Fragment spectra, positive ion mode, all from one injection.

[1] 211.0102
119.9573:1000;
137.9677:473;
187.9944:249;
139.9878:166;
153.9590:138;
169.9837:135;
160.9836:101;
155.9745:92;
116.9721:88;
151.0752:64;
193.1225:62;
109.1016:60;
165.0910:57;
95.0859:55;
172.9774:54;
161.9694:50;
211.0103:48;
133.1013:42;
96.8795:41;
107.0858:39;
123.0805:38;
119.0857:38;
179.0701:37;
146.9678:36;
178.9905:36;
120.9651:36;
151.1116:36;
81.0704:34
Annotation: Unassigned. RT = 14.2 min

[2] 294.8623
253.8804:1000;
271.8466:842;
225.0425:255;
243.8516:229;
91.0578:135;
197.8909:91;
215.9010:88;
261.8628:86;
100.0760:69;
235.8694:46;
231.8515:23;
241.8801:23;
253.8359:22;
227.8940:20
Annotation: Likely inorganic or metal-containing ion. Estimated probability 0.80. RT = 15.8 min

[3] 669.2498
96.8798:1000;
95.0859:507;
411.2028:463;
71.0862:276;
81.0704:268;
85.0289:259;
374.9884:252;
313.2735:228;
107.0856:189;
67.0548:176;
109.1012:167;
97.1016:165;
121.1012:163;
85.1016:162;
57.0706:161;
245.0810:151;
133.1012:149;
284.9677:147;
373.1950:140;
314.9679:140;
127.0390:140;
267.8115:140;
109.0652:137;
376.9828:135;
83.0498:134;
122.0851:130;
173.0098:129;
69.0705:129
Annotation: Low-mass fragments fit 133.1012 C10H13+, 127.0390 C6H7O3+, 121.1012 C9H13+, 109.1012 C8H13+, 109.0652 C7H9O+, 107.0856 C8H11+, 97.1016 C7H13+, 95.0859 C7H11+, 85.1016 C6H13+, 85.0289 C4H5O2+, 81.0704 C6H9+. RT = 14.1 min

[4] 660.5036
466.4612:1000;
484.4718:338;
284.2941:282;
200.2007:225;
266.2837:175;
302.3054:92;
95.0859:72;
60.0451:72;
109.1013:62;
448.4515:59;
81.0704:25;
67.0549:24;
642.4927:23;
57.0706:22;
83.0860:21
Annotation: Likely formula C36H69NO9 ([M+H]+, ion C36H70NO9+). RT = 13.0 min

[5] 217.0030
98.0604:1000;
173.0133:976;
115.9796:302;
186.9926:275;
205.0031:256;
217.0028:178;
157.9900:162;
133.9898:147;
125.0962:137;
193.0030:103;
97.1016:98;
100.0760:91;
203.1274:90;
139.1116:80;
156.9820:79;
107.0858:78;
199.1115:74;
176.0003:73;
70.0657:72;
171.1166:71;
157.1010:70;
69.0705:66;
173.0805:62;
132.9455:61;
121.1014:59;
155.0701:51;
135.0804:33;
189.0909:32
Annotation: Reads as iron adduct ion (FeC6H11NO4+). Estimated probability 0.90. RT = 15.4 min

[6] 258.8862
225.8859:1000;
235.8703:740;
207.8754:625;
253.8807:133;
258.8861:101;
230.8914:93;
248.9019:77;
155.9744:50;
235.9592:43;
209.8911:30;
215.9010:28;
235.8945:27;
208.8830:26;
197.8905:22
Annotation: Reads as iron adduct ion (Fe2C4H5NO5+). Estimated probability 0.76. RT = 14.3 min

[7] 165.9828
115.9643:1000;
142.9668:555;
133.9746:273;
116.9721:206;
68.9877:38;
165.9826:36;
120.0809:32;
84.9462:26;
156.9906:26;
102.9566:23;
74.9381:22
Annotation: Likely inorganic or metal-containing ion. Estimated probability 0.80. RT = 14.1 min

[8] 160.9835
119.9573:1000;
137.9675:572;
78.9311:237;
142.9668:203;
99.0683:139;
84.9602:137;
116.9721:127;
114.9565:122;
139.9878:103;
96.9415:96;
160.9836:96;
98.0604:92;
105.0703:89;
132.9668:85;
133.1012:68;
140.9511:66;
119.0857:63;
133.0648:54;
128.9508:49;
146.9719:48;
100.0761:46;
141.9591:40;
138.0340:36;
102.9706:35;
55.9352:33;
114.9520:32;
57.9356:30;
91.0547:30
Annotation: Likely inorganic or metal-containing ion. Estimated probability 0.80. RT = 14.2 min

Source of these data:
Source given for the study: environmental samples
Study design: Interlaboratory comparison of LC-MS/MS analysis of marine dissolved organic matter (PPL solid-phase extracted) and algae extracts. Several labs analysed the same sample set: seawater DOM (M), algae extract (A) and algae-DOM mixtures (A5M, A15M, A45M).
Method: laboratory 9
Material: algae extract 45% in marine DOM
Extract: PPL solid-phase extraction
Dataset: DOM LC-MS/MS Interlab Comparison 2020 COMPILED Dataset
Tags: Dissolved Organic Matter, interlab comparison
